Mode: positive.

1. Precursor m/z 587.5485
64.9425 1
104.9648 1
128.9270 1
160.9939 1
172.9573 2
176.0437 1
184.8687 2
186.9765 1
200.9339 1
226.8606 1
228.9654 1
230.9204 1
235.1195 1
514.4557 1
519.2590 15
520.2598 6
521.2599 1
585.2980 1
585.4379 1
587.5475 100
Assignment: Likely inorganic or metal-containing ion. This scan alone may not settle the call. Retention time: 7.0 min.

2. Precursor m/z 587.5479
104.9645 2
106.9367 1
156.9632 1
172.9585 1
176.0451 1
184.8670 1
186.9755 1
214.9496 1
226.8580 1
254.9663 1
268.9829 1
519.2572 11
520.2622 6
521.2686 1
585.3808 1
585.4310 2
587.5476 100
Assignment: Likely inorganic or metal-containing ion. This scan alone may not settle the call. Retention time: 7.0 min.

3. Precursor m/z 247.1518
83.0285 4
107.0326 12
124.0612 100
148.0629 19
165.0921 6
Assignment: No confident formula. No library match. Retention time: 7.4 min.

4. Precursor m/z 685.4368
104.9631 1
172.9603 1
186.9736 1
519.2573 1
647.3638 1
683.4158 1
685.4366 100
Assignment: Tentative composition C42H63NaO4P+. This ion alone may not settle the call. Retention time: 8.1 min.

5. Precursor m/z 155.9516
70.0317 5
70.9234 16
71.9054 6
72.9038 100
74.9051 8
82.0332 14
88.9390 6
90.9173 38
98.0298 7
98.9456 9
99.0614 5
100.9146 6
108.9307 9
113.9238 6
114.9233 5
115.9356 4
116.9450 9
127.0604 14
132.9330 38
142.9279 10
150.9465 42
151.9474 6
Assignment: Likely inorganic or metal-containing ion. Retention time: 9.5 min.

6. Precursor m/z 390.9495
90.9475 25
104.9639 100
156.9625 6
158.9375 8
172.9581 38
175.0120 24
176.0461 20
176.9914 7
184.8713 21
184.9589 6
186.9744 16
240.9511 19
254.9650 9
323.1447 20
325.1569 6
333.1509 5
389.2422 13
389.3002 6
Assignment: Likely inorganic or metal-containing ion. Retention time: 7.7 min.

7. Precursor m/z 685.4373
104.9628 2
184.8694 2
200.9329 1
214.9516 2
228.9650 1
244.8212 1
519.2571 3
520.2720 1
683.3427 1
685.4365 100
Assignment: The ion is C42H63NaO4P+. This ion alone may not settle the call. Retention time: 7.0 min.

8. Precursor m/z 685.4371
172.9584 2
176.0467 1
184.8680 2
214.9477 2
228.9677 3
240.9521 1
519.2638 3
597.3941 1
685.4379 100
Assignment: Tentative composition C42H63NaO4P+. This ion alone may not settle the call. Retention time: 6.9 min.

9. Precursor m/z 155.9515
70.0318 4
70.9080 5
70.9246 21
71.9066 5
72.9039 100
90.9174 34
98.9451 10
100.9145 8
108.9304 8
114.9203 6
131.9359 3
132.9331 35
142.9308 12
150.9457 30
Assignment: Likely inorganic or metal-containing ion. Retention time: 9.5 min.

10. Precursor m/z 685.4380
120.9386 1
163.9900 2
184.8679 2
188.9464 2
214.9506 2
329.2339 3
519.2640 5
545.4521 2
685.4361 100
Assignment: Tentative composition C42H63NaO4P+. This ion alone may not settle the call. Retention time: 6.6 min.

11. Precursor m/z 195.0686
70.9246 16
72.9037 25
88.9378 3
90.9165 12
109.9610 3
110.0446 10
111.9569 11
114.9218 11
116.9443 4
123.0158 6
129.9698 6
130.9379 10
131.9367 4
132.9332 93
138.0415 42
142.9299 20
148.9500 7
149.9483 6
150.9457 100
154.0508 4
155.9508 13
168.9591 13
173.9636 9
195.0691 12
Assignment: Likely inorganic or metal-containing ion. Retention time: 9.5 min.

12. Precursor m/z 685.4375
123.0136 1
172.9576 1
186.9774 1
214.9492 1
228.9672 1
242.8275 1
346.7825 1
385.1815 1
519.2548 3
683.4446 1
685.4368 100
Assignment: The ion is C42H63NaO4P+. This ion alone may not settle the call. Retention time: 7.0 min.

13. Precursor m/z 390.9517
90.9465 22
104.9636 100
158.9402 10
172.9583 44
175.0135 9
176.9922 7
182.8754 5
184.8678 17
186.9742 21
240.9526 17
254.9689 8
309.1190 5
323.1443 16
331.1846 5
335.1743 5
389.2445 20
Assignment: Likely inorganic or metal-containing ion. Retention time: 7.3 min.

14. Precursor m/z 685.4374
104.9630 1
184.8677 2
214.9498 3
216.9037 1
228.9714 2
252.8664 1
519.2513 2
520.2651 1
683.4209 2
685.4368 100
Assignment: The ion is C42H63NaO4P+. This ion alone may not settle the call. Retention time: 7.0 min.

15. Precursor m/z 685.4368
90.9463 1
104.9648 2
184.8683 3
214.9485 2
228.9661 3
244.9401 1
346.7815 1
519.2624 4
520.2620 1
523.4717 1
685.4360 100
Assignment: Tentative composition C42H63NaO4P+. This ion alone may not settle the call. Retention time: 6.9 min.

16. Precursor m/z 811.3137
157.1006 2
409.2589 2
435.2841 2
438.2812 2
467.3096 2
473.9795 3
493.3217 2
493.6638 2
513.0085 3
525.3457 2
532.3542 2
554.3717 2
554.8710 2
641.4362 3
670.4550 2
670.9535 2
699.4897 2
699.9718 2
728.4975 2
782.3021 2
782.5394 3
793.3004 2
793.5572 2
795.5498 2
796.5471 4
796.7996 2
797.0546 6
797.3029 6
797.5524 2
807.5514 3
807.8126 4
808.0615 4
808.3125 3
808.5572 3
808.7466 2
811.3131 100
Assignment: Losses from the precursor: H2O to 793.3004. Fragments with one fitting formula: 157.1006 C12H13+. No confident formula. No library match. Retention time: 8.8 min.

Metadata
MS platform: impact HD
Study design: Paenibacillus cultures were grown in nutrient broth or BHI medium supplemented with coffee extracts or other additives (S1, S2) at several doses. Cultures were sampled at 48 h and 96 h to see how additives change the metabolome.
Run type: pooled QC
Project: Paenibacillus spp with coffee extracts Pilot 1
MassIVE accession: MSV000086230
